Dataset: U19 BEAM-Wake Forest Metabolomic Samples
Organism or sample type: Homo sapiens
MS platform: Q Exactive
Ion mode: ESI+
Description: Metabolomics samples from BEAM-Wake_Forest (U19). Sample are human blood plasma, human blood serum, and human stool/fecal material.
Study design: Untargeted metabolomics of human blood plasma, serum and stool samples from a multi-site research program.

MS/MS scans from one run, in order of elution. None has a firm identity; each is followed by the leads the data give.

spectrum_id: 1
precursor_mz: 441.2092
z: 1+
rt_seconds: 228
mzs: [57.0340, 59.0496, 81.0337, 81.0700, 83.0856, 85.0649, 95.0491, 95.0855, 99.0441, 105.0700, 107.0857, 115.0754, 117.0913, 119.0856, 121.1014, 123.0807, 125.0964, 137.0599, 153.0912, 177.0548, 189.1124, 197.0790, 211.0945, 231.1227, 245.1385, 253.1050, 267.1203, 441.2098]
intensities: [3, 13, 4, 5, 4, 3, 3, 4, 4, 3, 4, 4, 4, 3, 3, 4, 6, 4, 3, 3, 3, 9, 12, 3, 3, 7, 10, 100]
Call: Low-mass fragments fit 125.0964 C8H13O+, 123.0807 C8H11O+, 121.1014 C9H13+, 119.0856 C9H11+, 117.0913 C6H13O2+, 115.0754 C6H11O2+, 107.0857 C8H11+, 105.0700 C8H9+, 99.0441 C5H7O2+, 95.0855 C7H11+, 95.0491 C6H7O+, 85.0649 C5H9O+, 83.0856 C6H11+, 81.0700 C6H9+, 81.0337 C5H5O+, 59.0496 C3H7O+, 57.0340 C3H5O+.

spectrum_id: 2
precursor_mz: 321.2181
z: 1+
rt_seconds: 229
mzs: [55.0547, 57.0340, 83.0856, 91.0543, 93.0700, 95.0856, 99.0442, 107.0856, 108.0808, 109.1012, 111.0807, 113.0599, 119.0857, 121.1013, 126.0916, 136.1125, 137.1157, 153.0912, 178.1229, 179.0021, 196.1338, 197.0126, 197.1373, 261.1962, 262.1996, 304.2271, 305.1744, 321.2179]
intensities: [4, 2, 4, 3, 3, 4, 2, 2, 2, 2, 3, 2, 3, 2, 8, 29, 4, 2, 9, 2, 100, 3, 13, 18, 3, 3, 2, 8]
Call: Tentative composition C18H29N2O3+.
Peak formulas, by exact mass: m/z 83.0856 C6H11+; m/z 95.0856 C7H11+; m/z 126.0916 C7H12NO+ loss of C11H17NO2; m/z 136.1125 C9H14N+ loss of C9H15NO3; m/z 178.1229 C11H16NO+ loss of C7H13NO2; m/z 196.1338 C11H18NO2+ loss of C7H11NO; m/z 261.1962 C16H25N2O+ loss of C2H4O2; m/z 321.2179 C18H29N2O3+ precursor

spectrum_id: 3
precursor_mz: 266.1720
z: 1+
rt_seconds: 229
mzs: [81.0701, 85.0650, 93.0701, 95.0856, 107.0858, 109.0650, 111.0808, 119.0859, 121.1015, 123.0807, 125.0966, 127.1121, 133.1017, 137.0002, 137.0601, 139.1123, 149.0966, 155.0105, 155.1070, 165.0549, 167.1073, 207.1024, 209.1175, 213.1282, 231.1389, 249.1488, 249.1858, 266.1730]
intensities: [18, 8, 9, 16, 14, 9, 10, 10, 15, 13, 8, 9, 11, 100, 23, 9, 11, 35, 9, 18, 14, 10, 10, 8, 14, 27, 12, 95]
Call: Tentative composition C13H25NNaO3+. Another ion of the same compound would help confirm this.

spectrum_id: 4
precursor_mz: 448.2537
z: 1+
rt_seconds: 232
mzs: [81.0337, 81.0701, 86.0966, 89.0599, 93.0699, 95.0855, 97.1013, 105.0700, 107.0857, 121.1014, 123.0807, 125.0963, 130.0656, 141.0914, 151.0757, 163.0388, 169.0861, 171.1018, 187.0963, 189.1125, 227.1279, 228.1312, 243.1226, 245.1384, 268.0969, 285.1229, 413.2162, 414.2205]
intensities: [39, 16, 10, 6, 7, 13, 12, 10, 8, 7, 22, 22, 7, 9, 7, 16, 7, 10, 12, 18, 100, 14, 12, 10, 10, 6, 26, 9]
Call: Tentative composition C21H38NO9+.
Peak formulas, by exact mass: m/z 81.0337 C5H5O+; m/z 81.0701 C6H9+; m/z 89.0599 C4H9O2+; m/z 93.0699 C7H9+; m/z 95.0855 C7H11+; m/z 97.1013 C7H13+; m/z 105.0700 C8H9+; m/z 107.0857 C8H11+; m/z 121.1014 C9H13+; m/z 123.0807 C8H11O+; m/z 125.0963 C8H13O+; m/z 141.0914 C8H13O2+; m/z 151.0757 C9H11O2+; m/z 163.0388 C9H7O3+; m/z 169.0861 C9H13O3+; m/z 171.1018 C9H15O3+; m/z 187.0963 C9H15O4+; m/z 189.1125 C9H17O4+; m/z 227.1279 C12H19O4+; m/z 243.1226 C12H19O5+; m/z 245.1384 C12H21O5+; m/z 413.2162 C21H33O8+ loss of H2O + NH3

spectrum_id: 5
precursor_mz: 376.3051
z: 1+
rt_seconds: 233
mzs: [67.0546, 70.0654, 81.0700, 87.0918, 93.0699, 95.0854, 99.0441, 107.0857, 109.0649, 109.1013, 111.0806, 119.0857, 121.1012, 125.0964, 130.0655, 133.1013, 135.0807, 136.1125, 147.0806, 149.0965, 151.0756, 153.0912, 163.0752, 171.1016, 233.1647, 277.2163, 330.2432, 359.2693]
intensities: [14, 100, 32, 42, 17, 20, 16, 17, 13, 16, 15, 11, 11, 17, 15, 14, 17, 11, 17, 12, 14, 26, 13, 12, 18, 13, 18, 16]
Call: Tentative composition C20H42NO5+.
Peak formulas, by exact mass: m/z 67.0546 C5H7+; m/z 81.0700 C6H9+; m/z 93.0699 C7H9+; m/z 95.0854 C7H11+; m/z 99.0441 C5H7O2+; m/z 107.0857 C8H11+; m/z 109.0649 C7H9O+; m/z 109.1013 C8H13+; m/z 111.0806 C7H11O+; m/z 119.0857 C9H11+; m/z 121.1012 C9H13+; m/z 125.0964 C8H13O+; m/z 133.1013 C10H13+; m/z 135.0807 C9H11O+; m/z 147.0806 C10H11O+; m/z 149.0965 C10H13O+; m/z 151.0756 C9H11O2+; m/z 153.0912 C9H13O2+; m/z 163.0752 C10H11O2+; m/z 171.1016 C9H15O3+; m/z 277.2163 C18H29O2+ loss of C2H13NO3

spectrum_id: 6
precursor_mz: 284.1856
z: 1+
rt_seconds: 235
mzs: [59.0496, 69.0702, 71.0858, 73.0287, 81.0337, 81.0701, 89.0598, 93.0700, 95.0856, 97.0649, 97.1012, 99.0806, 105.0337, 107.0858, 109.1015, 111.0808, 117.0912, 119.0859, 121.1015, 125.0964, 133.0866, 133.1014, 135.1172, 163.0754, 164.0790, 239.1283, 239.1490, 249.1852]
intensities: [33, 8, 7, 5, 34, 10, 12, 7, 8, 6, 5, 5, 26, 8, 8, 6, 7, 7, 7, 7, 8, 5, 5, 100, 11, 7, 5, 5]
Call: Ion C15H26NO4+, likely [M+NH4]+ of C15H22O4; structure open.
Peak formulas, by exact mass: m/z 59.0496 C3H7O+; m/z 69.0702 C5H9+; m/z 71.0858 C5H11+; m/z 73.0287 C3H5O2+; m/z 81.0337 C5H5O+; m/z 81.0701 C6H9+; m/z 93.0700 C7H9+ loss of C8H17NO4; m/z 95.0856 C7H11+ loss of C8H15NO4; m/z 97.0649 C6H9O+ loss of C9H17NO3; m/z 97.1012 C7H13+ loss of C8H13NO4; m/z 99.0806 C6H11O+ loss of C9H15NO3; m/z 105.0337 C7H5O+ loss of C8H21NO3; m/z 107.0858 C8H11+ loss of C7H15NO4; m/z 109.1015 C8H13+ loss of C7H13NO4; m/z 111.0808 C7H11O+ loss of C8H15NO3; m/z 117.0912 C6H13O2+ loss of C9H13NO2; m/z 119.0859 C9H11+ loss of C6H15NO4; m/z 121.1015 C9H13+ loss of C6H13NO4; m/z 125.0964 C8H13O+ loss of C7H13NO3; m/z 133.1014 C10H13+ loss of C5H13NO4; m/z 135.1172 C10H15+ loss of C5H11NO4; m/z 239.1283 C13H19O4+ loss of C2H7N

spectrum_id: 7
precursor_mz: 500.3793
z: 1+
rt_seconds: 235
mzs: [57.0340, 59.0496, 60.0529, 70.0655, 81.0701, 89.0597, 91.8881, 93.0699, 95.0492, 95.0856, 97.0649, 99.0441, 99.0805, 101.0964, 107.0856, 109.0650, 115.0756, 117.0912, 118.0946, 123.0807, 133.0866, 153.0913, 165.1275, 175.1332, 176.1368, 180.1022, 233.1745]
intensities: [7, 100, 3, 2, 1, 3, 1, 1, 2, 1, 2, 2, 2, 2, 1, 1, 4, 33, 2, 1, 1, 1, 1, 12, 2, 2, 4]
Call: [M+NH4]+ of C24H50O9, probably PPG (8), CC(O)COC(C)COC(C)COC(C)COC(C)COC(C)COC(C)COC(C)CO. Likely class: Organooxygen compounds.
Chance of each structure for C24H50O9 [M+NH4]+: PPG (8), CC(O)COC(C)COC(C)COC(C)COC(C)COC(C)COC(C)COC(C)CO, p=0.72; CC(O)COC(C)COC(C)COC(C)COCC(C)OCC(C)OCC(C)OCC(C)O, p=0.06; something else, p=0.22
Peak formulas, by exact mass: m/z 57.0340 C3H5O+; m/z 59.0496 C3H7O+; m/z 117.0912 C6H13O2+; m/z 175.1332 C9H19O3+

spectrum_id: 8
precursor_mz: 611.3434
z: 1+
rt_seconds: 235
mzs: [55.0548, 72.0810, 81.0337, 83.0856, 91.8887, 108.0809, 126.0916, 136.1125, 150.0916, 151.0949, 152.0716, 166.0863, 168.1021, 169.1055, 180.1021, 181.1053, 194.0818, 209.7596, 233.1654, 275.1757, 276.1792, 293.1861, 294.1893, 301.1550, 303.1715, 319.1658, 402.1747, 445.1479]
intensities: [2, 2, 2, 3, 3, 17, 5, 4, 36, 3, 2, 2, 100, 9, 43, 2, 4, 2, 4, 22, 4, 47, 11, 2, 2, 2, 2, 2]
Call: Tentative composition C33H47N4O7+. Likely class: Tetrapyrroles and derivatives.
Peak formulas, by exact mass: m/z 108.0809 C7H10N+; m/z 126.0916 C7H12NO+; m/z 136.1125 C9H14N+; m/z 150.0916 C9H12NO+; m/z 168.1021 C9H14NO2+; m/z 180.1021 C10H14NO2+; m/z 275.1757 C16H23N2O2+; m/z 293.1861 C16H25N2O3+

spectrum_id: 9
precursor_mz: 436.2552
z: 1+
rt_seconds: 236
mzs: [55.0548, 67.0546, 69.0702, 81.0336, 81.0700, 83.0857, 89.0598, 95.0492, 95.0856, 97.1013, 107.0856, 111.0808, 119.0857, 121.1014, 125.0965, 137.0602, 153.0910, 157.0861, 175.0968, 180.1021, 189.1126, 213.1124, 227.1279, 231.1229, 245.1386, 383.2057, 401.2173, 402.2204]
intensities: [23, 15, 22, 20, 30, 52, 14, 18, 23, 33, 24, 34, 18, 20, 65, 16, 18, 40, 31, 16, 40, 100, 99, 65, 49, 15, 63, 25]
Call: Tentative composition C20H38NO9+.
Peak formulas, by exact mass: m/z 55.0548 C4H7+; m/z 67.0546 C5H7+; m/z 69.0702 C5H9+; m/z 81.0336 C5H5O+; m/z 81.0700 C6H9+; m/z 83.0857 C6H11+; m/z 89.0598 C4H9O2+; m/z 95.0492 C6H7O+; m/z 95.0856 C7H11+; m/z 97.1013 C7H13+; m/z 107.0856 C8H11+; m/z 111.0808 C7H11O+; m/z 119.0857 C9H11+; m/z 121.1014 C9H13+; m/z 125.0965 C8H13O+; m/z 137.0602 C8H9O2+; m/z 153.0910 C9H13O2+; m/z 157.0861 C8H13O3+; m/z 175.0968 C8H15O4+; m/z 180.1021 C10H14NO2+; m/z 189.1126 C9H17O4+; m/z 213.1124 C11H17O4+; m/z 227.1279 C12H19O4+; m/z 231.1229 C11H19O5+; m/z 245.1386 C12H21O5+ loss of C8H17NO4; m/z 383.2057 C20H31O7+ loss of 2 H2O + NH3; m/z 401.2173 C20H33O8+ loss of H2O + NH3

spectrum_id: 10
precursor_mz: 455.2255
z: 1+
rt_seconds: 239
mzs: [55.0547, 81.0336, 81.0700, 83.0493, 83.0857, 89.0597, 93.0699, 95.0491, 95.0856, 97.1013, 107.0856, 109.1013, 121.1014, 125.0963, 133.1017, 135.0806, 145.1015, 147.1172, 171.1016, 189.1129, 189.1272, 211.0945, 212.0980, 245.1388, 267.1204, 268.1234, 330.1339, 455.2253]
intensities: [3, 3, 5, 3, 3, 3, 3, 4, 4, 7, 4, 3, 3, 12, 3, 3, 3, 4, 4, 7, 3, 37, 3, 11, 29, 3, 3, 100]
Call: Tentative composition C21H36NaO9+.
Peak formulas, by exact mass: m/z 55.0547 C4H7+; m/z 81.0336 C5H5O+; m/z 81.0700 C6H9+; m/z 83.0493 C5H7O+; m/z 83.0857 C6H11+; m/z 89.0597 C4H9O2+; m/z 93.0699 C7H9+; m/z 95.0491 C6H7O+; m/z 95.0856 C7H11+; m/z 97.1013 C7H13+; m/z 107.0856 C8H11+; m/z 109.1013 C8H13+; m/z 121.1014 C9H13+; m/z 125.0963 C8H13O+; m/z 133.1017 C10H13+; m/z 135.0806 C9H11O+; m/z 145.1015 C11H13+; m/z 147.1172 C11H15+; m/z 171.1016 C9H15O3+; m/z 189.1129 C9H17O4+; m/z 189.1272 C13H17O+; m/z 211.0945 C9H16NaO4+; m/z 245.1388 C12H21O5+; m/z 267.1204 C12H20NaO5+ loss of C9H16O4; m/z 455.2253 C21H36NaO9+ precursor

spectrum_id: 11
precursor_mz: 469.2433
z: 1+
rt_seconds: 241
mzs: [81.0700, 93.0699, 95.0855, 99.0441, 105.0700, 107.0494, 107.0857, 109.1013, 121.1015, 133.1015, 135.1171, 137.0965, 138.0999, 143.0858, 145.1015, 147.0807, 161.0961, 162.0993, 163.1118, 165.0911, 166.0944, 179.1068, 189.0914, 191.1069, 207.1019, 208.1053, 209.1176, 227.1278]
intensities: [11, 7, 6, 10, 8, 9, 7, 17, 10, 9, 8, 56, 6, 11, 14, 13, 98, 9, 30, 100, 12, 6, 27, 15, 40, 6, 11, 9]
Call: Tentative composition C24H37O9+.
Peak formulas, by exact mass: m/z 81.0700 C6H9+; m/z 93.0699 C7H9+; m/z 95.0855 C7H11+; m/z 99.0441 C5H7O2+; m/z 105.0700 C8H9+; m/z 107.0494 C7H7O+; m/z 107.0857 C8H11+; m/z 109.1013 C8H13+; m/z 121.1015 C9H13+; m/z 133.1015 C10H13+; m/z 135.1171 C10H15+; m/z 137.0965 C9H13O+; m/z 143.0858 C11H11+; m/z 145.1015 C11H13+; m/z 147.0807 C10H11O+; m/z 161.0961 C11H13O+; m/z 163.1118 C11H15O+; m/z 165.0911 C10H13O2+; m/z 179.1068 C11H15O2+; m/z 189.0914 C12H13O2+; m/z 191.1069 C12H15O2+; m/z 207.1019 C12H15O3+; m/z 209.1176 C12H17O3+; m/z 227.1278 C12H19O4+

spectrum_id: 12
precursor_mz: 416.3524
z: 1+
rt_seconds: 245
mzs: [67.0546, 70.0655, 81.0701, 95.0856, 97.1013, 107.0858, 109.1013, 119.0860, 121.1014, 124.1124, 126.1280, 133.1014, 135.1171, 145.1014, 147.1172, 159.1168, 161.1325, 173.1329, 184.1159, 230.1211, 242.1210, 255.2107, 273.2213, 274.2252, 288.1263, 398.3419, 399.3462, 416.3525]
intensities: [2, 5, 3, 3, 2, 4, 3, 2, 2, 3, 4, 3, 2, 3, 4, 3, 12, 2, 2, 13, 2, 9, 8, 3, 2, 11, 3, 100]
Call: [M+H]+ of C27H45NO2; best candidate, uncertain: Tomatidine, CC1CCC2(NC1)OC1CC3C4CCC5CC(O)CCC5(C)C4CCC3(C)C1C2C. Likely class: Steroids and steroid derivatives.
Chance of each structure for C27H45NO2 [M+H]+: Tomatidine, CC1CCC2(NC1)OC1CC3C4CCC5CC(O)CCC5(C)C4CCC3(C)C1C2C, p=0.67; CC1=C(CCC(C)CN)OC2CC3C4CCC5CC(O)CCC5(C)C4CCC3(C)C12, p=0.04; COC1CCC2C(CCC3C2CCC2(C)C3CC3OC4(CCC(C)CN4)C(C)C32)C1, p=0.03; something else, p=0.26
Peak formulas, by exact mass: m/z 67.0546 C5H7+; m/z 70.0655 C4H8N+; m/z 81.0701 C6H9+; m/z 95.0856 C7H11+; m/z 97.1013 C7H13+; m/z 107.0858 C8H11+; m/z 109.1013 C8H13+; m/z 119.0860 C9H11+; m/z 121.1014 C9H13+; m/z 124.1124 C8H14N+; m/z 126.1280 C8H16N+; m/z 133.1014 C10H13+; m/z 135.1171 C10H15+; m/z 145.1014 C11H13+; m/z 147.1172 C11H15+; m/z 159.1168 C12H15+; m/z 161.1325 C12H17+; m/z 173.1329 C13H17+; m/z 255.2107 C19H27+ loss of C8H19NO2; m/z 273.2213 C19H29O+ loss of C8H17NO; m/z 398.3419 C27H44NO+ loss of H2O; m/z 416.3525 C27H46NO2+ precursor

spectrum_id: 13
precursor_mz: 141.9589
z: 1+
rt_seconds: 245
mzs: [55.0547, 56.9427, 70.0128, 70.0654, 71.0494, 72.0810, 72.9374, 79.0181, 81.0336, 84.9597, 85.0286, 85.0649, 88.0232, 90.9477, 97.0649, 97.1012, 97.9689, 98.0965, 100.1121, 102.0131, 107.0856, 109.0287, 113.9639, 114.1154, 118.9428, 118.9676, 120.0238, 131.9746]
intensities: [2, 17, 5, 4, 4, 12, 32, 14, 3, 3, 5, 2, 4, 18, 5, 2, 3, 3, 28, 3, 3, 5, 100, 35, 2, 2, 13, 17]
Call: Likely inorganic or metal-containing ion.

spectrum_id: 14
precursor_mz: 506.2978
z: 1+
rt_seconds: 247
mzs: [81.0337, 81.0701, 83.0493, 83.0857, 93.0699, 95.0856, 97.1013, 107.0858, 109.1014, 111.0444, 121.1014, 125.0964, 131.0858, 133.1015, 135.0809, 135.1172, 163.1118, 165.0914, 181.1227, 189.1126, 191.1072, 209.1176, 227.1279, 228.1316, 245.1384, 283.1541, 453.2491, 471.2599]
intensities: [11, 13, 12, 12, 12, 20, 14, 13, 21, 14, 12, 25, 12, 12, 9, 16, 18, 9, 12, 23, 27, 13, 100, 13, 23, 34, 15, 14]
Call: Ion C24H44NO10+, likely [M+NH4]+ of C24H40O10; structure open.
Peak formulas, by exact mass: m/z 81.0337 C5H5O+; m/z 81.0701 C6H9+; m/z 83.0493 C5H7O+; m/z 83.0857 C6H11+; m/z 93.0699 C7H9+; m/z 95.0856 C7H11+; m/z 97.1013 C7H13+; m/z 107.0858 C8H11+; m/z 109.1014 C8H13+; m/z 111.0444 C6H7O2+; m/z 121.1014 C9H13+; m/z 125.0964 C8H13O+; m/z 131.0858 C10H11+; m/z 133.1015 C10H13+; m/z 135.0809 C9H11O+; m/z 135.1172 C10H15+; m/z 163.1118 C11H15O+; m/z 165.0914 C10H13O2+; m/z 181.1227 C11H17O2+; m/z 189.1126 C9H17O4+; m/z 191.1072 C12H15O2+; m/z 209.1176 C12H17O3+; m/z 227.1279 C12H19O4+; m/z 245.1384 C12H21O5+; m/z 283.1541 C15H23O5+; m/z 453.2491 C24H37O8+ loss of 2 H2O + NH3; m/z 471.2599 C24H39O9+ loss of H2O + NH3

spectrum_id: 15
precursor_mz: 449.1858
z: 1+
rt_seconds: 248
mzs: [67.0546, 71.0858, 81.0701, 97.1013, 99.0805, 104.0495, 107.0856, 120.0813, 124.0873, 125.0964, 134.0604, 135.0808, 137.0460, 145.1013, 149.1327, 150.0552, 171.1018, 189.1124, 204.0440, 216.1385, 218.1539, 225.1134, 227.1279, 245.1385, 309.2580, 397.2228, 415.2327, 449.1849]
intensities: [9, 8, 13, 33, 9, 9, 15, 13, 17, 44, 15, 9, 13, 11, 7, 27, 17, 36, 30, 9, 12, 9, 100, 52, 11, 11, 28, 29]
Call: Ion C21H29N4O5S+, likely [M+H]+ of C21H28N4O5S; structure open. This scan alone may not settle the call.
Peak formulas, by exact mass: m/z 67.0546 C5H7+; m/z 71.0858 C5H11+; m/z 81.0701 C6H9+; m/z 97.1013 C7H13+; m/z 99.0805 C6H11O+; m/z 104.0495 C7H6N+; m/z 107.0856 C8H11+; m/z 120.0813 C8H10N+; m/z 124.0873 C6H10N3+; m/z 125.0964 C8H13O+; m/z 134.0604 C8H8NO+; m/z 135.0808 C9H11O+; m/z 137.0460 C5H5N4O+; m/z 145.1013 C11H13+; m/z 149.1327 C11H17+; m/z 150.0552 C8H8NO2+; m/z 171.1018 C9H15O3+; m/z 189.1124 C9H17O4+; m/z 216.1385 C14H18NO+; m/z 218.1539 C14H20NO+; m/z 227.1279 C12H19O4+; m/z 245.1385 C12H21O5+; m/z 449.1849 C21H29N4O5S+ precursor

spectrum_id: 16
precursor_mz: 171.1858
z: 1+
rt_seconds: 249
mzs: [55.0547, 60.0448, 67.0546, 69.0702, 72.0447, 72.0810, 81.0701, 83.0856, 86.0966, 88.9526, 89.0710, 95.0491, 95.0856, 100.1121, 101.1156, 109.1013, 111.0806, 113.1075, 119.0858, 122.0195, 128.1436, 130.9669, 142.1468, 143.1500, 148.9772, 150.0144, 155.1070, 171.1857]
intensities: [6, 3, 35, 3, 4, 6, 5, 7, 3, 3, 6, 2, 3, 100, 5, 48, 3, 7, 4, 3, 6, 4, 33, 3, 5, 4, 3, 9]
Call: Ion C10H23N2+, likely [M+H]+ of C10H22N2; structure open.
Peak formulas, by exact mass: m/z 55.0547 C4H7+ loss of C6H16N2; m/z 67.0546 C5H7+ loss of C5H16N2; m/z 72.0810 C4H10N+ loss of C6H13N; m/z 81.0701 C6H9+ loss of C4H14N2; m/z 83.0856 C6H11+ loss of C4H12N2; m/z 100.1121 C6H14N+ loss of C4H9N; m/z 113.1075 C6H13N2+ loss of C4H10; m/z 128.1436 C8H18N+ loss of C2H5N; m/z 171.1857 C10H23N2+ precursor

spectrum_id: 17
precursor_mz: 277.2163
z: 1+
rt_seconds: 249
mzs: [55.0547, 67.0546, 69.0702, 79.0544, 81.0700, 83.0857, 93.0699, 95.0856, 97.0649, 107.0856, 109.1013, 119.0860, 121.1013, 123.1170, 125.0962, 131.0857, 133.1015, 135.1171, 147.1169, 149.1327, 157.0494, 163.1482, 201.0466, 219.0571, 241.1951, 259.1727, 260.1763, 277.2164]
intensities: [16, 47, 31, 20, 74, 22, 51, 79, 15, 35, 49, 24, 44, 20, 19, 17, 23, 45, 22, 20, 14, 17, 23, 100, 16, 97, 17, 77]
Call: Ion formula C18H29O2+; adduct and structure open.
Peak formulas, by exact mass: m/z 55.0547 C4H7+; m/z 67.0546 C5H7+; m/z 69.0702 C5H9+; m/z 79.0544 C6H7+ loss of C12H22O2; m/z 81.0700 C6H9+ loss of C12H20O2; m/z 83.0857 C6H11+ loss of C12H18O2; m/z 93.0699 C7H9+ loss of C11H20O2; m/z 95.0856 C7H11+ loss of C11H18O2; m/z 97.0649 C6H9O+ loss of C12H20O; m/z 107.0856 C8H11+ loss of C10H18O2; m/z 109.1013 C8H13+ loss of C10H16O2; m/z 119.0860 C9H11+ loss of C9H18O2; m/z 121.1013 C9H13+ loss of C9H16O2; m/z 123.1170 C9H15+ loss of C9H14O2; m/z 125.0962 C8H13O+ loss of C10H16O; m/z 131.0857 C10H11+ loss of C8H18O2; m/z 133.1015 C10H13+ loss of C8H16O2; m/z 135.1171 C10H15+ loss of C8H14O2; m/z 147.1169 C11H15+ loss of C7H14O2; m/z 149.1327 C11H17+ loss of C7H12O2; m/z 163.1482 C12H19+ loss of C6H10O2; m/z 241.1951 C18H25+ loss of 2 H2O; m/z 277.2164 C18H29O2+ precursor

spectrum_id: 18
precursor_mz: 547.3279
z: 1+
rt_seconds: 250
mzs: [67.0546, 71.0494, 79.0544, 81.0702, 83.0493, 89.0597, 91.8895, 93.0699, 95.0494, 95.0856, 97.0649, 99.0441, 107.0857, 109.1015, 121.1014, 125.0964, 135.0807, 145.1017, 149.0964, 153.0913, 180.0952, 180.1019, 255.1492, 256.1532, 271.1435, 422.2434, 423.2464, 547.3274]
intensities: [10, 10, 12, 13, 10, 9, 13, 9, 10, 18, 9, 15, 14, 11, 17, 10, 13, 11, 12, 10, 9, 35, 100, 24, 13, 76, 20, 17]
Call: Ion C32H43N4O4+, likely [M+H]+ of C32H42N4O4; structure open. Likely class: Tetrapyrroles and derivatives. This scan alone may not settle the call.
Peak formulas, by exact mass: m/z 67.0546 C5H7+; m/z 71.0494 C4H7O+; m/z 79.0544 C6H7+; m/z 81.0702 C6H9+; m/z 83.0493 C5H7O+; m/z 93.0699 C7H9+; m/z 95.0494 C6H7O+; m/z 95.0856 C7H11+; m/z 97.0649 C6H9O+; m/z 99.0441 C5H7O2+; m/z 107.0857 C8H11+; m/z 109.1015 C8H13+; m/z 121.1014 C9H13+; m/z 125.0964 C8H13O+; m/z 135.0807 C9H11O+; m/z 145.1017 C11H13+; m/z 149.0964 C10H13O+; m/z 153.0913 C9H13O2+; m/z 180.1019 C10H14NO2+; m/z 255.1492 C16H19N2O+; m/z 422.2434 C25H32N3O3+ loss of C7H11NO; m/z 547.3274 C32H43N4O4+ precursor

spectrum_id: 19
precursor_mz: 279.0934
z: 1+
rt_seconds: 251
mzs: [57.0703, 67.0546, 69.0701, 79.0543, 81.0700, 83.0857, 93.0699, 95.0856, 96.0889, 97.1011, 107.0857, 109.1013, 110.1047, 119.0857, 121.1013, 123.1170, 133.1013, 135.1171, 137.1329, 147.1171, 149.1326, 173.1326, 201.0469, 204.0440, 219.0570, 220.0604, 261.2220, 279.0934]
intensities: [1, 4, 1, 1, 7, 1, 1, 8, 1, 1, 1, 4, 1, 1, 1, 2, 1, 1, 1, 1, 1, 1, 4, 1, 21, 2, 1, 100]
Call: Ion formula C18H16OP+; adduct and structure open.
